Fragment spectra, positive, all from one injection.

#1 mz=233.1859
Minor [below 5%] at m/z 91.8883	95.0855	97.0649	100.0756	139.0754	139.0949	157.0862	189.1315	210.9513.
Moderate [5-25%] at m/z 110.0964 [C7H12N+ loss of C4H13NO3]	140.1073 [C8H14NO+ loss of C3H11NO2]	171.1210.
Major [above 25% of base peak] at m/z 138.0916 [C8H12NO+ loss of C3H13NO2]	156.1019 [C8H14NO2+ loss of C3H11NO]	170.1176 [C9H16NO2+ loss of C2H9NO]	188.1283 [C9H18NO3+ loss of C2H7N].
Best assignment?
C11H25N2O3+; most likely C11H21NO3 as [M+NH4]+. No structure assigned. Confidence 0.81. RT 2.2 min.

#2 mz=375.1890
Minor [below 5%] at m/z 55.0415	70.0653 [C4H8N+]	75.0623	86.0965 [C5H12N+]	89.0596	90.9766	95.0855 [C7H11+]	123.0448 [C7H7O2+]	128.0779	181.0237 [C7H5N2O4+ loss of C11H23NaO]	202.9630	265.7432	273.0992	332.2231.
Moderate [5-25%] at m/z 219.0865 [C10H14NNaO3+•]	220.0944 [C10H15NNaO3+ loss of C8H13NO2].
Major [above 25% of base peak] at m/z 375.1888 [C18H28N2NaO5+ (precursor)].
What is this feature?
Best ion formula, uncertain: C18H28N2NaO5+. Another ion of the same compound would help confirm this. Confidence 0.73. RT 3.0 min.

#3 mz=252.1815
Minor [below 5%] at m/z 54.0490.
Moderate [5-25%] at m/z 87.0441	89.0599	90.9765	103.0389	122.1366	136.0760 [C8H10NO+ loss of C4H12N4]	163.1231 [C10H15N2+ loss of C2H7N3O]	175.1231 [C11H15N2+ loss of CH7N3O]	222.1712 [C11H20N5+ loss of CH2O]	225.9150	235.1553 [C12H19N4O+ loss of NH3].
Major [above 25% of base peak] at m/z 193.1341 [C11H17N2O+ loss of CH5N3]	218.1288	252.1818 [C12H22N5O+ (precursor)].
Best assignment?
Best ion formula, uncertain: C12H22N5O+. Confidence 0.68. RT 1.1 min.
Possible structures for C12H21N5O [M+H]+ (probability): Arglecin, CC(C)Cc1ncc(CCCNC(=N)N)[nH]c1=O 0.26; CC(C)C1C(=O)C(CCCNC(=N)N)=NC=C1N 0.13; none of these 0.61

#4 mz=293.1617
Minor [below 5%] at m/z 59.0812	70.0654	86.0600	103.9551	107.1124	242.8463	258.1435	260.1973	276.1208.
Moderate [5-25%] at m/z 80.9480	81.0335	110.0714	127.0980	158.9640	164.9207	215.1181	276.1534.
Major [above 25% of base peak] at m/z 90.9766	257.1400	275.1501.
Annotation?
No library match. No formula scored well. Losses from the precursor: 2 H2O to 257.1400. Small ions: 127.0980 C5H11N4+, 110.0714 C5H8N3+, 81.0335 C5H5O+. RT 0.7 min.

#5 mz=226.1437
Minor [below 5%] at m/z 107.0856 [C8H11+ loss of C4H9NO3]	143.9970	198.1129 [C10H16NO3+ loss of C2H4]	210.1126 [C11H16NO3+ loss of CH4].
Moderate [5-25%] at m/z 55.0547 [C4H7+ loss of C8H13NO3]	83.0856 [C6H11+ loss of C6H9NO3]	97.1013 [C7H13+ loss of C5H7NO3]	98.0601 [C5H8NO+ loss of C7H12O2]	121.1013 [C9H13+ loss of C3H7NO3]	123.0806 [C8H11O+ loss of C4H9NO2]	124.1122 [C8H14N+ loss of C4H6O3]	138.1280 [C9H16N+ loss of C3H4O3]	149.0964 [C10H13O+ loss of C2H7NO2]	152.1072 [C9H14NO+ loss of C3H6O2]	158.9642	166.1228 [C10H16NO+ loss of C2H4O2]	167.1068 [C10H15O2+ loss of C2H5NO]	180.1020 [C10H14NO2+ loss of C2H6O]	195.1213.
Major [above 25% of base peak] at m/z 90.9766	126.0916 [C7H12NO+ loss of C5H8O2]	194.1180 [C11H16NO2+ loss of CH4O].
Annotation?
C12H20NO3+; most likely C12H19NO3 as [M+H]+. No structure assigned. Confidence 0.88. RT 2.6 min.

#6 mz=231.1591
Minor [below 5%] at m/z 83.0857	84.9597	97.0648	107.0856	126.0912	155.0703	157.1333	160.0758	186.1126	213.1485.
Moderate [5-25%] at m/z 79.0545 [C6H7+ loss of C6H16O4]	86.0964	93.0700 [C7H9+ loss of C5H14O4]	95.0854 [C7H11+ loss of C5H12O4]	133.1015 [C10H13+ loss of C2H10O4]	136.1204	149.1326 [C11H17+ loss of CH6O4]	160.1331	177.1273 [C12H17O+ loss of 3 H2O]	195.1386 [C12H19O2+ loss of 2 H2O]	208.9550.
Major [above 25% of base peak] at m/z 135.1170 [C10H15+ loss of C2H8O4].
Best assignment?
C12H23O4+; most likely C12H22O4 as [M+H]+. No structure assigned. Confidence 0.89. RT 2.6 min.

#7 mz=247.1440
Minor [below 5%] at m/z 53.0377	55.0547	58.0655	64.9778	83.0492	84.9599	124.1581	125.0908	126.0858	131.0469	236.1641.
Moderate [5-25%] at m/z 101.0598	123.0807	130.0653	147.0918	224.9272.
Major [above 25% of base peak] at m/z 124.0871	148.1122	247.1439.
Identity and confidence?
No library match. No formula scored well. Small ions: 148.1122 C10H14N+, 147.0918 C9H11N2+, 130.0653 C9H8N+, 124.0871 C6H10N3+, 123.0807 C8H11O+, 101.0598 C5H9O2+, 83.0492 C5H7O+, 58.0655 C3H8N+, 55.0547 C4H7+. RT 2.4 min.

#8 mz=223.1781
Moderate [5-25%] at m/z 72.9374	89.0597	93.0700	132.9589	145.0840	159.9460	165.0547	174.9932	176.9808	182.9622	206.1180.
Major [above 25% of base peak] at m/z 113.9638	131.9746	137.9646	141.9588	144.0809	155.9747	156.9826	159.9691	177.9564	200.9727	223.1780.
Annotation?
The ion is C11H24N2NaO+. Another ion of the same compound would help confirm this. Much of the strong signal is not assigned to this ion. RT 2.2 min.

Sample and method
Organism or sample type: Homo sapiens
Instrument: Q Exactive
This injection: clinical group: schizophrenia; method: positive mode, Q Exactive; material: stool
Dataset: Schizophrenia and aging study
